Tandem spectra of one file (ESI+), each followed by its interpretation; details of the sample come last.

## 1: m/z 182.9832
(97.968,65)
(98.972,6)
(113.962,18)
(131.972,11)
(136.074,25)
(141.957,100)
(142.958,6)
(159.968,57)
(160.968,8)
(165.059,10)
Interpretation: Likely inorganic or metal-containing ion. RT 0.7 min.

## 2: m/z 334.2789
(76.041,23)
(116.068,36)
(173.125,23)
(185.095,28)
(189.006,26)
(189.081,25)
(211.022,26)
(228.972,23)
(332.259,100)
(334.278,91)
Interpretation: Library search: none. Formula: undetermined. RT 0.7 min.

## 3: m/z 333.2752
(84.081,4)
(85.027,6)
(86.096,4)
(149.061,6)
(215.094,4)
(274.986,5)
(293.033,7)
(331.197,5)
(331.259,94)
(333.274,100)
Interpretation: Composition C20H38NaO2+; not identified further. This ion alone may not settle the call. RT 0.8 min.

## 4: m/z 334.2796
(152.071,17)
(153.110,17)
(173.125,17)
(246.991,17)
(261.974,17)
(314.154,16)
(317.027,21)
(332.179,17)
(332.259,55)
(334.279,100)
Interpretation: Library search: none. Formula: undetermined. RT 0.7 min.

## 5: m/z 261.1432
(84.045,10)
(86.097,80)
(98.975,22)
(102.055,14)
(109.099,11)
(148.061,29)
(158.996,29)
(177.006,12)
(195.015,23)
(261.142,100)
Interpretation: Ion C11H21N2O5+, likely [M+H]+ of C11H20N2O5; structure open. RT 0.8 min.

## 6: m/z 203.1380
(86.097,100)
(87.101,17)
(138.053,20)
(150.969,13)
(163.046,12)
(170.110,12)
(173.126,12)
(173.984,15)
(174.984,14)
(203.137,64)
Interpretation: Ion C9H19N2O3+, likely [M+H]+ of C9H18N2O3; structure open. RT 0.8 min.

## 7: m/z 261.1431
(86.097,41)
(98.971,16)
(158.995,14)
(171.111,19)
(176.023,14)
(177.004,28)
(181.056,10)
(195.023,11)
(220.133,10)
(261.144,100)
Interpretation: Composition C11H21N2O5+; not identified further. A better scan would help confirm this. RT 0.8 min.

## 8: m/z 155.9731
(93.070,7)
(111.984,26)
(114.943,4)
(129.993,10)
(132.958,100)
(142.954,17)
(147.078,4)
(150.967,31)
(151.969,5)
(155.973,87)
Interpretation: Likely inorganic or metal-containing ion. RT 0.7 min.

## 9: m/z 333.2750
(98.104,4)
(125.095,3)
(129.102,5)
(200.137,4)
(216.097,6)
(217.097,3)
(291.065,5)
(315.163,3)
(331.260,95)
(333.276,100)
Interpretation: Composition C20H38NaO2+; not identified further. This ion alone may not settle the call. RT 0.9 min.

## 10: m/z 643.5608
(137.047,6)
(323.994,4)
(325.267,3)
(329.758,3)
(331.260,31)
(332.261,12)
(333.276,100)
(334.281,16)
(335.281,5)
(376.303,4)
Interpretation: Ion formula probably C40H76NaO4+. RT 0.9 min.

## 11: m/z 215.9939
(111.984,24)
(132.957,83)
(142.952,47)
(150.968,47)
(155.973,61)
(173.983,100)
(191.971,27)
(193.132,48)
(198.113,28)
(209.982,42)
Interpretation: Likely inorganic or metal-containing ion. A better scan would help confirm this. RT 0.8 min.

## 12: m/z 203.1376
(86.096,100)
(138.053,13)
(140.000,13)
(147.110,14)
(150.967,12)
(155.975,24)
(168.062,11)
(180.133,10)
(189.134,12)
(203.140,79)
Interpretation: Composition C9H19N2O3+; not identified further. A better scan would help confirm this. RT 0.9 min.

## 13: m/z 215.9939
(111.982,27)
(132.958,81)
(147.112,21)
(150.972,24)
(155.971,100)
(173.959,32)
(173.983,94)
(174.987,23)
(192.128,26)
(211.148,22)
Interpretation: Likely inorganic or metal-containing ion. A better scan would help confirm this. RT 0.7 min.

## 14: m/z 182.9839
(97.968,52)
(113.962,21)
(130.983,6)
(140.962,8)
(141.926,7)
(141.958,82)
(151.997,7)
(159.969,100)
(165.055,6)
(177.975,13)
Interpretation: Likely inorganic or metal-containing ion. RT 0.8 min.

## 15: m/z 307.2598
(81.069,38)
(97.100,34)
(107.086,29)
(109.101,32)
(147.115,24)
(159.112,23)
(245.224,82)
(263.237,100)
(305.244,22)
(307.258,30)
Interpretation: Ion formula probably C20H35O2+. Likely class: Fatty Acyls. RT 0.7 min.
Fragment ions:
81.069 = C6H9+
97.100 = C7H13+
107.086 = C8H11+
109.101 = C8H13+ (loss of C12H22O2)
147.115 = C11H15+ (loss of C9H20O2)
245.224 = C18H29+ (loss of C2H6O2)
263.237 = C18H31O+ (loss of C2H4O)
307.258 = C20H35O2+ precursor

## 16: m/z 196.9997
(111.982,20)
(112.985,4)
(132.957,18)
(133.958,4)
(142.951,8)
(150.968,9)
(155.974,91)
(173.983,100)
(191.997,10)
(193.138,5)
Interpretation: Likely inorganic or metal-containing ion. RT 0.7 min.

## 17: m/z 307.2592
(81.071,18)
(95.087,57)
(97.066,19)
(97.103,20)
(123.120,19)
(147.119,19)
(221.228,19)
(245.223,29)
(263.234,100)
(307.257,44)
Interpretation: Ion formula probably C18H36NaO2+. This ion alone may not settle the call. RT 0.7 min.

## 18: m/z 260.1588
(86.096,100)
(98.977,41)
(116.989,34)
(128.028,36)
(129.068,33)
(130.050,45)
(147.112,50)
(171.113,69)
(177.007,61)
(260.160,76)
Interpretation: Ion formula probably C11H22N3O4+. A better scan would help confirm this. Much of the strong signal is not assigned to this ion. RT 0.7 min.

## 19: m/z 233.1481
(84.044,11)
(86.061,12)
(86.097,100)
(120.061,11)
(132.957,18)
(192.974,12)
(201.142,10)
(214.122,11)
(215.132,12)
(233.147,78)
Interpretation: Ion formula probably C10H21N2O4+. Likely class: Carboxylic acids and derivatives. RT 0.7 min.
Fragment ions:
84.044 = C4H6NO+ (loss of C6H15NO3)
86.061 = C4H8NO+ (loss of C6H13NO3)
86.097 = C5H12N+ (loss of C5H9NO4)
233.147 = C10H21N2O4+ precursor

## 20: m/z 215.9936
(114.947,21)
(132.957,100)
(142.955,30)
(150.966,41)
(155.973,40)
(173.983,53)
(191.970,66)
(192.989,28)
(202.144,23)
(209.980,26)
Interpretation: Likely inorganic or metal-containing ion. A better scan would help confirm this. RT 0.7 min.

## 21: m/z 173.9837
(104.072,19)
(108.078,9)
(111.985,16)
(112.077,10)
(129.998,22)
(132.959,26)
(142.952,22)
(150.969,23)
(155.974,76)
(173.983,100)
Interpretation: Ion formula probably C5H4NO4S+. A better scan would help confirm this. RT 0.7 min.

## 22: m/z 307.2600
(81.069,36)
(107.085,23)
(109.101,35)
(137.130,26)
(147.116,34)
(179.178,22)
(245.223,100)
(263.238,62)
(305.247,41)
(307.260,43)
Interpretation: Ion formula probably C20H35O2+. RT 0.8 min.
Fragment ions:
81.069 = C6H9+
107.085 = C8H11+
109.101 = C8H13+ (loss of C12H22O2)
147.116 = C11H15+ (loss of C9H20O2)
179.178 = C13H23+ (loss of C7H12O2)
245.223 = C18H29+ (loss of C2H6O2)
307.260 = C20H35O2+ precursor

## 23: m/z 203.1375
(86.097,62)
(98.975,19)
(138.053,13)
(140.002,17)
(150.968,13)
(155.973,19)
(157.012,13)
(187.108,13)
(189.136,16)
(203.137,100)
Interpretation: Composition C9H19N2O3+; not identified further. A better scan would help confirm this. RT 0.8 min.

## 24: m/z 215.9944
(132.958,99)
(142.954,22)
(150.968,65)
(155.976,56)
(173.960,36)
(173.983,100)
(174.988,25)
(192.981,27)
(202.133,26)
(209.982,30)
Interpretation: Likely inorganic or metal-containing ion. A better scan would help confirm this. RT 0.8 min.

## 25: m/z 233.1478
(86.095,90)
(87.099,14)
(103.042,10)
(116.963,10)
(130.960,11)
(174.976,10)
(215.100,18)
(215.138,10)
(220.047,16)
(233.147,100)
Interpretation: Ion C10H21N2O4+, likely [M+H]+ of C10H20N2O4; structure open. A better scan would help confirm this. RT 0.7 min.
Fragment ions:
86.095 = C5H12N+ (loss of C5H9NO4)
215.138 = C10H19N2O3+ (loss of H2O)
233.147 = C10H21N2O4+ precursor

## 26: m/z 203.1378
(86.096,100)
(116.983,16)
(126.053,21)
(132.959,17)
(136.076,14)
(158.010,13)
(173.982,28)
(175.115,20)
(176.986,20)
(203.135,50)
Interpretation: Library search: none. Formula: undetermined. By mass alone: 86.096 C5H12N+. RT 0.8 min.

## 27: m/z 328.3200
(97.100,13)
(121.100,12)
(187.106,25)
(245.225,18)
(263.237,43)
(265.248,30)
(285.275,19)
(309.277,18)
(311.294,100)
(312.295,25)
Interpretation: Composition C20H42NO2+; not identified further. A better scan would help confirm this. Much of the strong signal is not assigned to this ion. RT 0.7 min.

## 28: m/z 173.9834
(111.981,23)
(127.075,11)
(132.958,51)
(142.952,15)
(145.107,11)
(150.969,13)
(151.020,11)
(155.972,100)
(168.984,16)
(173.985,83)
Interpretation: Ion formula probably C5H4NO4S+. A better scan would help confirm this. RT 0.7 min.

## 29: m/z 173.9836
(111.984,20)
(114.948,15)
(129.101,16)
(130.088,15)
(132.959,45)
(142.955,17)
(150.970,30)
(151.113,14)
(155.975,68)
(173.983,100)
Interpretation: Ion formula probably C5H4NO4S+. A better scan would help confirm this. RT 0.7 min.

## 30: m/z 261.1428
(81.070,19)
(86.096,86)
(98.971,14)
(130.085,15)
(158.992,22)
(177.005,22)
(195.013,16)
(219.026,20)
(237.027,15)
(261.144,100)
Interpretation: Ion formula probably C11H21N2O5+. A better scan would help confirm this. RT 0.8 min.

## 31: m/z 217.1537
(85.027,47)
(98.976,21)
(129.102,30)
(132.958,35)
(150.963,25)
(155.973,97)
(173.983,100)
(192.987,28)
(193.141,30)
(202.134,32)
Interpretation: Composition C10H21N2O3+; not identified further. A better scan would help confirm this. Much of the strong signal is not assigned to this ion. RT 0.8 min.

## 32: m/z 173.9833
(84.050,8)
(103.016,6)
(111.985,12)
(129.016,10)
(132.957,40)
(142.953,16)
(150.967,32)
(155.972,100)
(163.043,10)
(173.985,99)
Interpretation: Likely inorganic or metal-containing ion. RT 0.8 min.

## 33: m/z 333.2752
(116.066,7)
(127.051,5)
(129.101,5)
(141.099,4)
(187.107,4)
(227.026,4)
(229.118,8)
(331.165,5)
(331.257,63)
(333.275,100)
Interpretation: Composition C20H38NaO2+; not identified further. This ion alone may not settle the call. RT 0.7 min.

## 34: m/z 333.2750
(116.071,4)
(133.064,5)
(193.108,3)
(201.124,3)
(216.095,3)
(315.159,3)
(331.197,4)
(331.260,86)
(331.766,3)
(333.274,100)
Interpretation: Composition C20H38NaO2+; not identified further. This ion alone may not settle the call. RT 0.7 min.

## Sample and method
Species: Mus musculus
Instrument: maXis
Preparation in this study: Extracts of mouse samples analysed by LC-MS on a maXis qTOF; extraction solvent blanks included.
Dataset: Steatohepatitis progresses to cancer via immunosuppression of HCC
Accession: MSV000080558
